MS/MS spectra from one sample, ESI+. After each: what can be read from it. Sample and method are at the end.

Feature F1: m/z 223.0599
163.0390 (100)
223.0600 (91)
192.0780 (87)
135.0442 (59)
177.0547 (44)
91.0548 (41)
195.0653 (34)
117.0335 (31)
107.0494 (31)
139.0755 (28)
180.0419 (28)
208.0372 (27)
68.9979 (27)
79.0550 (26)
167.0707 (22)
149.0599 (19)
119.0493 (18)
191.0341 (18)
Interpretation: Likely formula C11H10O5 ([M+H]+, ion C11H11O5+). CE 27.5.
Peaks:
  68.9979 C3HO2+ (loss of C8H10O3)
  79.0550 C6H7+ (loss of C5H4O5)
  91.0548 C7H7+ (loss of C4H4O5)
  107.0494 C7H7O+ (loss of C4H4O4)
  117.0335 C8H5O+ (loss of C3H6O4)
  119.0493 C8H7O+ (loss of C3H4O4)
  135.0442 C8H7O2+ (loss of C3H4O3)
  139.0755 C8H11O2+ (loss of C3O3)
  149.0599 C9H9O2+ (loss of C2H2O3)
  163.0390 C9H7O3+ (loss of C2H4O2)
  167.0707 C9H11O3+ (loss of C2O2)
  177.0547 C10H9O3+ (loss of CH2O2)
  180.0419 C9H8O4+•
  191.0341 C10H7O4+ (loss of CH4O)
  195.0653 C10H11O4+ (loss of CO)
  208.0372 C10H8O5+•
  223.0600 C11H11O5+ (precursor)

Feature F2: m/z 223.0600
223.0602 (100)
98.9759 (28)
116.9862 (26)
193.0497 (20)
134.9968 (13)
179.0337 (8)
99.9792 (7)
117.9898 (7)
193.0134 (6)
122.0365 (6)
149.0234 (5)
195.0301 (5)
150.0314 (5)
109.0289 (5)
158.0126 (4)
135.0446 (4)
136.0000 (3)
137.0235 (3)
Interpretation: Best ion formula, uncertain: C11H11O5+. CE 27.5.

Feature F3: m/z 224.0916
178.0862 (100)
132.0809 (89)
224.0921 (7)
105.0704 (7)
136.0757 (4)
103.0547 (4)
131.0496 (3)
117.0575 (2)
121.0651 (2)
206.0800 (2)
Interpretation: [M+H]+ of C11H13NO4; best candidate, uncertain: 2-(carboxymethylamino)-3-phenylpropanoic acid, O=C(O)CNC(Cc1ccccc1)C(=O)O. CE 27.5.
Ranked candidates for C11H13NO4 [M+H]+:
  2-(carboxymethylamino)-3-phenylpropanoic acid, O=C(O)CNC(Cc1ccccc1)C(=O)O: 0.52
  not listed: 0.48
Peaks:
  105.0704 C8H9+ (loss of C3H5NO4)
  132.0809 C9H10N+ (loss of C2H4O4)
  136.0757 C8H10NO+ (loss of C3H4O3)
  178.0862 C10H12NO2+ (loss of CH2O2)
  224.0921 C11H14NO4+ (precursor)

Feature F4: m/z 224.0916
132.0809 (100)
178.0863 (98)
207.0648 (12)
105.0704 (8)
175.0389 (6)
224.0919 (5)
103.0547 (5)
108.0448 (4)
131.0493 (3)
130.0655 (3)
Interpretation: [M+H]+ of C11H13NO4; best candidate, uncertain: 2-(carboxymethylamino)-3-phenylpropanoic acid, O=C(O)CNC(Cc1ccccc1)C(=O)O. Class: Carboxylic acids and derivatives. CE 27.5.
Ranked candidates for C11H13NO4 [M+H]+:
  2-(carboxymethylamino)-3-phenylpropanoic acid, O=C(O)CNC(Cc1ccccc1)C(=O)O: 0.52
  not listed: 0.48
Peaks:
  103.0547 C8H7+ (loss of C3H7NO4)
  105.0704 C8H9+ (loss of C3H5NO4)
  132.0809 C9H10N+ (loss of C2H4O4)
  175.0389 C10H7O3+ (loss of CH7NO)
  178.0863 C10H12NO2+ (loss of CH2O2)
  207.0648 C11H11O4+ (loss of NH3)
  224.0919 C11H14NO4+ (precursor)

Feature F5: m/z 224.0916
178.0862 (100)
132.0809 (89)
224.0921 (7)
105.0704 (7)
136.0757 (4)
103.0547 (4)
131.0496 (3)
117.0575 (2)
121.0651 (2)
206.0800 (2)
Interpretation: [M+H]+ of C11H13NO4; best candidate, uncertain: 2-(carboxymethylamino)-3-phenylpropanoic acid, O=C(O)CNC(Cc1ccccc1)C(=O)O. CE 27.5.
Ranked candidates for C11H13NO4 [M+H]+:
  2-(carboxymethylamino)-3-phenylpropanoic acid, O=C(O)CNC(Cc1ccccc1)C(=O)O: 0.52
  not listed: 0.48
Peaks:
  105.0704 C8H9+ (loss of C3H5NO4)
  132.0809 C9H10N+ (loss of C2H4O4)
  136.0757 C8H10NO+ (loss of C3H4O3)
  178.0862 C10H12NO2+ (loss of CH2O2)
  224.0921 C11H14NO4+ (precursor)

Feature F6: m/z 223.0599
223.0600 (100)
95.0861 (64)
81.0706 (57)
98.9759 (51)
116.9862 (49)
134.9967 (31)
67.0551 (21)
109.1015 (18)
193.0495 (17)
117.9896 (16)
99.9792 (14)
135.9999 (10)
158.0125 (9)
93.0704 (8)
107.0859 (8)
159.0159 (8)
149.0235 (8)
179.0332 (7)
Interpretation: Best ion formula, uncertain: C11H11O5+. CE 27.5.

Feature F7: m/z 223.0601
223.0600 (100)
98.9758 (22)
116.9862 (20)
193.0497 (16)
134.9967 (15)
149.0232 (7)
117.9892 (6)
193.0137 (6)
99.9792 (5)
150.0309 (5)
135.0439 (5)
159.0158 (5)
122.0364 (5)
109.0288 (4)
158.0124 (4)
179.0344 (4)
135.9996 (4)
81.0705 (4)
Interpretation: Best ion formula, uncertain: C11H11O5+. CE 27.5.

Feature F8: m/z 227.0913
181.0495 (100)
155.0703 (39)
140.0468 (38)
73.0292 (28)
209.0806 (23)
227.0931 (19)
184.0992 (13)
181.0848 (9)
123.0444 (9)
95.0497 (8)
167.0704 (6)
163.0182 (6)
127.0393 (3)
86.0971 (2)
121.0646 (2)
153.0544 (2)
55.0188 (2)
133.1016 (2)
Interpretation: [M+H]+ of C11H14O5, probably COc1cc(C(=O)CCO)cc(OC)c1O. CE 27.5.
Ranked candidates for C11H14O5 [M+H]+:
  COc1cc(C(=O)CCO)cc(OC)c1O: 0.72
  not listed: 0.28
Peaks:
  73.0292 C3H5O2+ (loss of C8H10O3)
  95.0497 C6H7O+ (loss of C5H8O4)
  123.0444 C7H7O2+ (loss of C4H8O3)
  140.0468 C7H8O3+•
  155.0703 C8H11O3+ (loss of C3H4O2)
  167.0704 C9H11O3+ (loss of C2H4O2)
  181.0495 C9H9O4+ (loss of C2H6O)
  209.0806 C11H13O4+ (loss of H2O)
  227.0931 C11H15O5+ (precursor)

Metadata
Species named by the depositors: Coptis chinensis
Instrument: Q Exactive
Title: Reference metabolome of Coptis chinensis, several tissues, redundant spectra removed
